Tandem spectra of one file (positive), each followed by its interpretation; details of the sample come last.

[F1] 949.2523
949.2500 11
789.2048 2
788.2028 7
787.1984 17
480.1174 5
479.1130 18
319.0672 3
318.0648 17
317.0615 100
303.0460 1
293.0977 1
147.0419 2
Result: Tentatively COc1cc(-c2[o+]c3cc(O)cc(OC4OC(CO)C(O)C(O)C4O)c3cc2OC2OC(COC3OC(C)C(OC(=O)C=Cc4ccc(O)c(O)c4)C(O)C3O)C(O)C(O)C2O)cc(O)c1O or a related isomer (C43H49O24, [M]+). Class: Flavonoids. (p = 0.53). It comes off at 3.0 min.
Chance of each structure for C43H49O24 [M]+: COc1cc(-c2[o+]c3cc(O)cc(OC4OC(CO)C(O)C(O)C4O)c3cc2OC2OC(COC3OC(C)C(OC(=O)C=Cc4ccc(O)c(O)c4)C(O)C3O)C(O)C(O)C2O)cc(O)c1O (38%); COc1cc(-c2[o+]c3cc(O)cc(OC4OC(CO)C(O)C(O)C4O)c3cc2OC2OC(COC3OC(C)C(O)C(O)C3O)C(O)C(OC(=O)C=Cc3ccc(O)c(O)c3)C2O)cc(O)c1O (6%); not listed (56%)
Assigned peaks: 317.0615: C16H13O7+; 787.1984: C37H39O19+ loss of C6H10O5; 949.2500: C43H49O24+ (precursor)

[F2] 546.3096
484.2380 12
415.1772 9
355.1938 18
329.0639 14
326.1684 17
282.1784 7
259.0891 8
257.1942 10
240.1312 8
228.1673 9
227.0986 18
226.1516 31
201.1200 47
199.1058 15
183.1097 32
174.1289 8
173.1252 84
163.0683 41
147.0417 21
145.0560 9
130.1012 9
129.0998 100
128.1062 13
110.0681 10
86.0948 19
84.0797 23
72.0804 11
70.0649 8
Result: Best ion formula, uncertain: C24H44N5O9+. The call may need more than this one scan. (p = 0.52). It comes off at 3.0 min.
Assigned peaks: 70.0649: C4H8N+; 72.0804: C4H10N+; 84.0797: C5H10N+; 86.0948: C5H12N+; 128.1062: C7H14NO+; 199.1058: C9H15N2O3+; 228.1673: C11H22N3O2+; 240.1312: C11H18N3O3+; 257.1942: C12H25N4O2+; 282.1784: C14H24N3O3+; 326.1684: C15H24N3O5+; 415.1772: C17H27N4O8+ loss of C7H17NO; 484.2380: C21H34N5O8+ loss of C3H10O

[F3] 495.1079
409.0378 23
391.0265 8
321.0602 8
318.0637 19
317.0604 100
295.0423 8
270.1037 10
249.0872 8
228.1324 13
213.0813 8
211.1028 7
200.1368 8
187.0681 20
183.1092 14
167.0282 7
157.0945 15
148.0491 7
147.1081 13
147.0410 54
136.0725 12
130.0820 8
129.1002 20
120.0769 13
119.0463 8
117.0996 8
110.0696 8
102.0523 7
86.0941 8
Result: Best ion formula, uncertain: C22H23O13+. A better scan would help confirm this. Much of the strong signal is not assigned to this ion. It comes off at 3.2 min.

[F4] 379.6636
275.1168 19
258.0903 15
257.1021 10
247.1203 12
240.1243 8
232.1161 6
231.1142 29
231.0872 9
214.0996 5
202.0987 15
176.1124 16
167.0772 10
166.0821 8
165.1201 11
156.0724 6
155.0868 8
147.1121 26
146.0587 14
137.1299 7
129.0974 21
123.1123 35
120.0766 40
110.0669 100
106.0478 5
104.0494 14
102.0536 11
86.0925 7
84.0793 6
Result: Low-mass fragments fit 106.0478 C3H8NO3+, 104.0494 C7H6N+, 102.0536 C4H8NO2+, 84.0793 C5H10N+. Formula: undetermined. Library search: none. It comes off at 3.6 min.

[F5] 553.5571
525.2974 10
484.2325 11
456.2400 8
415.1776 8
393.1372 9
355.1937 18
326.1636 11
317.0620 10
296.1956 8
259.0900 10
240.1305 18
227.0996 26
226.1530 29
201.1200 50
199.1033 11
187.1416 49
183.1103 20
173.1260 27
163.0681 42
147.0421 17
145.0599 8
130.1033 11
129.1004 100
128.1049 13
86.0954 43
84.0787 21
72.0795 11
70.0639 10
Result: Low-mass fragments fit 86.0954 C5H12N+, 84.0787 C5H10N+, 72.0795 C4H10N+, 70.0639 C4H8N+. Possible markers: 86.0954 (leucine or isoleucine immonium), 84.0787 (lysine or pipecolate immonium). Formula: undetermined. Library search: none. It comes off at 3.0 min.

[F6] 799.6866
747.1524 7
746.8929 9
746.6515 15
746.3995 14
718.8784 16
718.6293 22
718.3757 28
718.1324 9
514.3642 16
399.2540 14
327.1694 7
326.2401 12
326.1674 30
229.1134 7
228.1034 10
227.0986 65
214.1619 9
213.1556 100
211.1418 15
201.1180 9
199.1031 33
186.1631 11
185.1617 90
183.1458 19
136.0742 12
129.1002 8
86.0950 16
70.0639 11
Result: Low-mass fragments fit 86.0950 C5H12N+, 70.0639 C4H8N+. Possible markers: 86.0950 (leucine or isoleucine immonium). Formula: undetermined. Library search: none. It comes off at 4.3 min.

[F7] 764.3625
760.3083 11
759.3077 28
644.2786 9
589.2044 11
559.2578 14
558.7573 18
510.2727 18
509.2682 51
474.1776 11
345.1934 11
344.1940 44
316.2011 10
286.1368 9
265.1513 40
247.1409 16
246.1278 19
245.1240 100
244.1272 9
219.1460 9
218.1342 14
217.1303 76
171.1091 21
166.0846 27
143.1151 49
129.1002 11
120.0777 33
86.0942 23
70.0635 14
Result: Low-mass fragments fit 70.0635 C4H8N+. Formula: undetermined. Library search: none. It comes off at 4.4 min.

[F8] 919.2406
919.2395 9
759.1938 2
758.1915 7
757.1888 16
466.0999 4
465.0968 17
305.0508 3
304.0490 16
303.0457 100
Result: Tentatively Delphinidin-3-coumaroyl rutinoside-5-glucoside, CC1OC(OCC2OC(Oc3cc4c(OC5OC(CO)C(O)C(O)C5O)cc(O)cc4[o+]c3-c3cc(O)c(O)c(O)c3)C(O)C(O)C2O)C(O)C(O)C1OC(=O)C=Cc1ccc(O)cc1 or a related isomer (C42H47O23, [M]+). Class: Flavonoids. (p = 0.54). It comes off at 3.0 min.
Chance of each structure for C42H47O23 [M]+: Delphinidin-3-coumaroyl rutinoside-5-glucoside, CC1OC(OCC2OC(Oc3cc4c(OC5OC(CO)C(O)C(O)C5O)cc(O)cc4[o+]c3-c3cc(O)c(O)c(O)c3)C(O)C(O)C2O)C(O)C(O)C1OC(=O)C=Cc1ccc(O)cc1 (54%); CC1OC(OCC2OC(Oc3cc4c(OC5OC(CO)C(O)C(O)C5O)cc(O)cc4[o+]c3-c3cc(O)c(O)c(O)c3)C(O)C(O)C2O)C(O)C(OC(=O)C=Cc2ccc(O)cc2)C1O (4%); not listed (42%)
Assigned peaks: 303.0457: C15H11O7+; 757.1888: C36H37O18+ loss of C6H10O5; 919.2395: C42H47O23+ (precursor)

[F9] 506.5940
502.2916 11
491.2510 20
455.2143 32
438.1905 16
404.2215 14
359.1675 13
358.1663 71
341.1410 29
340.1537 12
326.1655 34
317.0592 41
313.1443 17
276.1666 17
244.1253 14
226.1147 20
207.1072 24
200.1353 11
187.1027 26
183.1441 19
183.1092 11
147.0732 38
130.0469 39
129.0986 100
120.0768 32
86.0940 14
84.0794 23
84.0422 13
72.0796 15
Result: Low-mass fragments fit 84.0794 C5H10N+, 72.0796 C4H10N+. Possible markers: 84.0794 (lysine or pipecolate immonium). Formula: undetermined. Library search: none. It comes off at 3.2 min.

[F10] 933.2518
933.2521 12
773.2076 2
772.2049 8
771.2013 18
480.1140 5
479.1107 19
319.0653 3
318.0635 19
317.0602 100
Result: [M]+ of C43H49O23; probably Petunidin-3-coumaroyl rutinoside-5-glucoside, COc1cc(-c2[o+]c3cc(O)cc(OC4OC(CO)C(O)C(O)C4O)c3cc2OC2OC(COC3OC(C)C(OC(=O)C=Cc4ccc(O)cc4)C(O)C3O)C(O)C(O)C2O)cc(O)c1O or a near isomer. Class: Flavonoids. (p = 0.77). It comes off at 3.2 min.
Chance of each structure for C43H49O23 [M]+: Petunidin-3-coumaroyl rutinoside-5-glucoside, COc1cc(-c2[o+]c3cc(O)cc(OC4OC(CO)C(O)C(O)C4O)c3cc2OC2OC(COC3OC(C)C(OC(=O)C=Cc4ccc(O)cc4)C(O)C3O)C(O)C(O)C2O)cc(O)c1O (77%); COc1cc(-c2[o+]c3cc(O)cc(OC4OC(CO)C(O)C(O)C4O)c3cc2OC2OC(COC3OC(C)C(O)C(O)C3O)C(O)C(OC(=O)C=Cc3ccc(O)cc3)C2O)cc(O)c1O (5%); COc1cc(-c2[o+]c3cc(O)cc(OC4OC(O)C(O)C(O)C4CO)c3cc2OC2OC(COC3OC(C)C(OC(=O)C=Cc4ccc(O)cc4)C(O)C3O)C(O)C(O)C2O)cc(O)c1O (3%); not listed (15%)
Assigned peaks: 771.2013: C37H39O18+ loss of C6H10O5; 933.2521: C43H49O23+ (precursor)

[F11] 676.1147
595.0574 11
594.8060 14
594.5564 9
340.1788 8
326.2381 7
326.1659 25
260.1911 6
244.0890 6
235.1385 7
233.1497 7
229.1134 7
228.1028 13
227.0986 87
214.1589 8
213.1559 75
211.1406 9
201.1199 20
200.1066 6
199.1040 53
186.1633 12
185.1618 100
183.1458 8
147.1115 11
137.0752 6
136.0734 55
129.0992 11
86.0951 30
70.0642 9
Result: Low-mass fragments fit 86.0951 C5H12N+, 70.0642 C4H8N+. Possible markers: 86.0951 (leucine or isoleucine immonium). Formula: undetermined. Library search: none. It comes off at 3.9 min.

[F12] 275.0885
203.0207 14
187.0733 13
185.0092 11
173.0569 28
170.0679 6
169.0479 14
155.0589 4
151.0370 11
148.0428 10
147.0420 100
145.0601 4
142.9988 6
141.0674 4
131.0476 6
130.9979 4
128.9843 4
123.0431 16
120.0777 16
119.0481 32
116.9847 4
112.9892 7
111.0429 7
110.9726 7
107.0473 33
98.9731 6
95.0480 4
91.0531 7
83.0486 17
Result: Composition C15H15O5+; not identified further. A better scan would help confirm this. (p = 0.90). It comes off at 2.9 min.
Assigned peaks: 83.0486: C5H7O+ loss of C10H8O4; 91.0531: C7H7+ loss of C8H8O5; 95.0480: C6H7O+ loss of C9H8O4; 107.0473: C7H7O+ loss of C8H8O4; 111.0429: C6H7O2+ loss of C9H8O3; 119.0481: C8H7O+ loss of C7H8O4; 123.0431: C7H7O2+ loss of C8H8O3; 130.9979: C4H3O5+ loss of C11H12; 131.0476: C9H7O+ loss of C6H8O4; 147.0420: C9H7O2+ loss of C6H8O3; 151.0370: C8H7O3+ loss of C7H8O2; 169.0479: C8H9O4+ loss of C7H6O; 173.0569: C11H9O2+ loss of C4H6O3; 187.0733: C12H11O2+ loss of C3H4O3

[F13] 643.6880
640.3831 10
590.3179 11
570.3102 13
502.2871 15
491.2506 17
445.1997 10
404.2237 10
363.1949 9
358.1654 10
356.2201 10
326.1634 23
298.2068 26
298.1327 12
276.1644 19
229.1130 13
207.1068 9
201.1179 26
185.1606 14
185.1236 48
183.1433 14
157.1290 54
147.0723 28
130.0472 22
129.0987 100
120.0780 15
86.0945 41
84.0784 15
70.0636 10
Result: Low-mass fragments fit 86.0945 C5H12N+, 70.0636 C4H8N+. Possible markers: 86.0945 (leucine or isoleucine immonium). Formula: undetermined. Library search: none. It comes off at 3.8 min.

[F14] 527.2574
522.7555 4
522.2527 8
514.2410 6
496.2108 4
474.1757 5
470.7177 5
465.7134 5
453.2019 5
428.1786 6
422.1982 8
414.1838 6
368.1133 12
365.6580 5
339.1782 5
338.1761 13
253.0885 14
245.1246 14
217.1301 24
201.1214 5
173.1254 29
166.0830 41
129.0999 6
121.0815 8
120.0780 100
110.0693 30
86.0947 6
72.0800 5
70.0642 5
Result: Low-mass fragments fit 86.0947 C5H12N+, 70.0642 C4H8N+. Formula: undetermined. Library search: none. It comes off at 4.2 min.

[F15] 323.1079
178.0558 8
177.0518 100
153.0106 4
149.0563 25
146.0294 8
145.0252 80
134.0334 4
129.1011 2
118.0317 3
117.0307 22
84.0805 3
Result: Precursor loses C6H10O4 to 177.0518. Formula: undetermined. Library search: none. It comes off at 3.1 min.

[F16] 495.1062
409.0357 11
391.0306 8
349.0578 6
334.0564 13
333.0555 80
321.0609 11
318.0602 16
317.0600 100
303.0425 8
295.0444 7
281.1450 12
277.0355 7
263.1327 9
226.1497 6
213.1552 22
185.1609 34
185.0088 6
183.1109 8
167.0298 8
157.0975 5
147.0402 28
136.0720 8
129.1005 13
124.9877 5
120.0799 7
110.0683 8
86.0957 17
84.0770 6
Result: Precursor loses C6H10O5 to 333.0555. Low-mass fragments fit 86.0957 C5H12N+. Possible markers: 86.0957 (leucine or isoleucine immonium). Formula: undetermined. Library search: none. It comes off at 3.2 min.

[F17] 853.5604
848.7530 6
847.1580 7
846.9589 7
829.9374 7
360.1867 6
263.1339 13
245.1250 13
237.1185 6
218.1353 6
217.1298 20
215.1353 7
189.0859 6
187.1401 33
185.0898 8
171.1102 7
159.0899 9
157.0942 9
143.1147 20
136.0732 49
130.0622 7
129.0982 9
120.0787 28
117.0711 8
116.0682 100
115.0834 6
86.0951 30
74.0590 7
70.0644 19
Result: Low-mass fragments fit 86.0951 C5H12N+, 74.0590 C3H8NO+, 70.0644 C4H8N+. Possible markers: 86.0951 (leucine or isoleucine immonium), 70.0644 (proline immonium). Formula: undetermined. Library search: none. It comes off at 4.5 min.

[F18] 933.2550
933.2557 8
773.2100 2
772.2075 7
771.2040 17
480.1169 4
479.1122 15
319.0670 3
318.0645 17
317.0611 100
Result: [M]+ of C43H49O23; probably Petunidin-3-coumaroyl rutinoside-5-glucoside, COc1cc(-c2[o+]c3cc(O)cc(OC4OC(CO)C(O)C(O)C4O)c3cc2OC2OC(COC3OC(C)C(OC(=O)C=Cc4ccc(O)cc4)C(O)C3O)C(O)C(O)C2O)cc(O)c1O or a near isomer. Class: Flavonoids. (p = 0.77). It comes off at 3.0 min.
Chance of each structure for C43H49O23 [M]+: Petunidin-3-coumaroyl rutinoside-5-glucoside, COc1cc(-c2[o+]c3cc(O)cc(OC4OC(CO)C(O)C(O)C4O)c3cc2OC2OC(COC3OC(C)C(OC(=O)C=Cc4ccc(O)cc4)C(O)C3O)C(O)C(O)C2O)cc(O)c1O (77%); COc1cc(-c2[o+]c3cc(O)cc(OC4OC(CO)C(O)C(O)C4O)c3cc2OC2OC(COC3OC(C)C(O)C(O)C3O)C(O)C(OC(=O)C=Cc3ccc(O)cc3)C2O)cc(O)c1O (5%); COc1cc(-c2[o+]c3cc(O)cc(OC4OC(O)C(O)C(O)C4CO)c3cc2OC2OC(COC3OC(C)C(OC(=O)C=Cc4ccc(O)cc4)C(O)C3O)C(O)C(O)C2O)cc(O)c1O (3%); not listed (15%)
Assigned peaks: 317.0611: C16H13O7+; 771.2040: C37H39O18+ loss of C6H10O5; 933.2557: C43H49O23+ (precursor)

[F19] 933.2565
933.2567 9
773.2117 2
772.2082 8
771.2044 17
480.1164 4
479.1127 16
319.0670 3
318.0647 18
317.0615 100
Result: [M]+ of C43H49O23; probably Petunidin-3-coumaroyl rutinoside-5-glucoside, COc1cc(-c2[o+]c3cc(O)cc(OC4OC(CO)C(O)C(O)C4O)c3cc2OC2OC(COC3OC(C)C(OC(=O)C=Cc4ccc(O)cc4)C(O)C3O)C(O)C(O)C2O)cc(O)c1O or a near isomer. Class: Flavonoids. (p = 0.77). It comes off at 3.0 min.
Chance of each structure for C43H49O23 [M]+: Petunidin-3-coumaroyl rutinoside-5-glucoside, COc1cc(-c2[o+]c3cc(O)cc(OC4OC(CO)C(O)C(O)C4O)c3cc2OC2OC(COC3OC(C)C(OC(=O)C=Cc4ccc(O)cc4)C(O)C3O)C(O)C(O)C2O)cc(O)c1O (77%); COc1cc(-c2[o+]c3cc(O)cc(OC4OC(CO)C(O)C(O)C4O)c3cc2OC2OC(COC3OC(C)C(O)C(O)C3O)C(O)C(OC(=O)C=Cc3ccc(O)cc3)C2O)cc(O)c1O (5%); COc1cc(-c2[o+]c3cc(O)cc(OC4OC(O)C(O)C(O)C4CO)c3cc2OC2OC(COC3OC(C)C(OC(=O)C=Cc4ccc(O)cc4)C(O)C3O)C(O)C(O)C2O)cc(O)c1O (3%); not listed (15%)
Assigned peaks: 317.0615: C16H13O7+; 771.2044: C37H39O18+ loss of C6H10O5; 933.2567: C43H49O23+ (precursor)

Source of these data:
Organism: Solanum tuberosum
Instrument: maXis
Preparation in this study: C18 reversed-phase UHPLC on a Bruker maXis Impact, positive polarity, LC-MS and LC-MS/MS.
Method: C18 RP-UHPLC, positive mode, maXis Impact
Title: Food potato 2018
